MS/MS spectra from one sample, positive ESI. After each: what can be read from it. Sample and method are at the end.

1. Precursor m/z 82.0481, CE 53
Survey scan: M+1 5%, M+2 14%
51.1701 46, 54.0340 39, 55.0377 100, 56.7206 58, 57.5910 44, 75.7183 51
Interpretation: Neutral losses: HCN to 55.0377. Composition C4H5N2+; not identified further. The selected precursor is its M+1 isotope peak. RT 1775 s.

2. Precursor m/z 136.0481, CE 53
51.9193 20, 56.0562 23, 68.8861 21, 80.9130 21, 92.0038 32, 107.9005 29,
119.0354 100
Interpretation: Composition C4H7N3NaO+; not identified further. Another ion of the same compound would help confirm this. The spectrum may be mixed. RT 1775 s.

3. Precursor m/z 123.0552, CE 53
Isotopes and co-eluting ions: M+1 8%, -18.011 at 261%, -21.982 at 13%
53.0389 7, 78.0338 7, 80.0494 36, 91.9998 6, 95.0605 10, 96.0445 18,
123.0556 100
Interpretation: Neutral losses: HCN to 96.0445, CO to 95.0605, HNCO to 80.0494, CH3NO to 78.0338. Main product ions: 96.0445 C5H6NO+, 95.0605 C5H7N2+, 80.0494 C5H6N+, 78.0338 C5H4N+, 53.0389 C4H5+. Likely Nicotinamide, NC(=O)c1cccnc1 (C6H6N2O, [M+H]+). Estimated probability 0.89. RT 1781 s.
Chance of each structure for C6H6N2O [M+H]+: Nicotinamide, NC(=O)c1cccnc1: 89%; Isonicotinamide, NC(=O)c1ccncc1: 4%; other: 7%

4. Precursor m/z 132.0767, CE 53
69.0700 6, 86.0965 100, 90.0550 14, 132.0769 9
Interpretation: Composition C4H10N3O2+; not identified further. Another ion of the same compound would help confirm this. Some main peaks are unassigned, so the spectrum may be mixed. The spectrum may be mixed. RT 1775 s.

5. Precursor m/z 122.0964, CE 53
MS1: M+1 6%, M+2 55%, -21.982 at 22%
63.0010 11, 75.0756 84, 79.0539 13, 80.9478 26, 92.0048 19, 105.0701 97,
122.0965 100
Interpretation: Neutral losses: NH3 to 105.0701. Main product ions: 105.0701 C8H9+, 79.0539 C6H7+. Composition C8H12N+; not identified further. RT 1772 s.

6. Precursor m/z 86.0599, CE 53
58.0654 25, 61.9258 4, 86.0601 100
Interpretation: Neutral losses: CO to 58.0654. Composition C4H8NO+; not identified further. This scan alone may not settle the call. Estimated probability 0.97. RT 1778 s.

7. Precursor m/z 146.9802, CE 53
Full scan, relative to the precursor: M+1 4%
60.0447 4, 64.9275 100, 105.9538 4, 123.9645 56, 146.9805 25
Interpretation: Likely inorganic or metal-containing ion. Estimated probability 0.80. RT 1775 s.

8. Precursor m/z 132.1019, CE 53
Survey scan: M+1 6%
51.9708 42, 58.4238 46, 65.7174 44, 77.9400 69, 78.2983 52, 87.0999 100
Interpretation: Composition C6H14NO2+; not identified further. Some main peaks are unassigned, so the spectrum may be mixed. RT 1772 s.

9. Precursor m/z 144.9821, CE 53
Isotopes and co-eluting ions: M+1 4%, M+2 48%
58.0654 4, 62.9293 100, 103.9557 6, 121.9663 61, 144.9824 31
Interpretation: Likely inorganic or metal-containing ion. Estimated probability 0.80. RT 1777 s.

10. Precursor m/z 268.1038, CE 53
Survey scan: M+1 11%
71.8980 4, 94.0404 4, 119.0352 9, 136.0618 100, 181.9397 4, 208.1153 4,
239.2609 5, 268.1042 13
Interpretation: Neutral losses: C5H8O4 to 136.0618. Fragment formulas: 136.0618 C5H6N5+, 119.0352 C5H3N4+. Likely Adenosine, Nc1ncnc2c1ncn2C1OC(CO)C(O)C1O (C10H13N5O4, [M+H]+). Estimated probability 0.83. RT 1772 s.
Chance of each structure for C10H13N5O4 [M+H]+: Adenosine, Nc1ncnc2c1ncn2C1OC(CO)C(O)C1O: 83%; other: 17%

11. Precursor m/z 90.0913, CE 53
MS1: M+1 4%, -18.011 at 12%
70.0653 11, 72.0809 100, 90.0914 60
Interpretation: Neutral losses: H2O to 72.0809. Likely Dimethylethanolamine, CN(C)CCO (C4H11NO, [M+H]+). Estimated probability 0.77. RT 1771 s.
Chance of each structure for C4H11NO [M+H]+: Dimethylethanolamine, CN(C)CCO: 77%; other: 23%

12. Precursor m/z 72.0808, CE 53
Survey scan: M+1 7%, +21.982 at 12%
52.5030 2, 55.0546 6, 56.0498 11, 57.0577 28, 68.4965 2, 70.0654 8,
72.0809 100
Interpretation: Neutral losses: NH3 to 55.0546. Assigned ions: 56.0498 C3H6N+, 55.0546 C4H7+. Composition C4H10N+; not identified further. Estimated probability 1.00. RT 1771 s.

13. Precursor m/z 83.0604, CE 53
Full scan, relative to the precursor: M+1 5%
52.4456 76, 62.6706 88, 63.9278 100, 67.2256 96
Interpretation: Composition C4H7N2+; not identified further. This scan alone may not settle the call. Some main peaks are unassigned, so the spectrum may be mixed. RT 1772 s.

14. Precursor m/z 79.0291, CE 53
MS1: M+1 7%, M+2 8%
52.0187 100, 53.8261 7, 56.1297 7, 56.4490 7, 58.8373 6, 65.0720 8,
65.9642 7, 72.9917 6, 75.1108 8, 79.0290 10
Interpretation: Neutral losses: HCN to 52.0187. Composition C4H3N2+; not identified further. Estimated probability 0.96. RT 1778 s.

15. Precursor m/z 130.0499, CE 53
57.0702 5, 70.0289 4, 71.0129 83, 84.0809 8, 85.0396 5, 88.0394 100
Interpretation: Neutral losses: C2H2O to 88.0394. Main product ions: 88.0394 C3H6NO2+, 71.0129 C3H3O2+, 70.0289 C3H4NO+. Likely formula C5H7NO3 ([M+H]+, ion C5H8NO3+). Estimated probability 0.88. The spectrum may be mixed. RT 1778 s.

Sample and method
Mass spectrometer: Thermo Q Exactive Orbitrap
Run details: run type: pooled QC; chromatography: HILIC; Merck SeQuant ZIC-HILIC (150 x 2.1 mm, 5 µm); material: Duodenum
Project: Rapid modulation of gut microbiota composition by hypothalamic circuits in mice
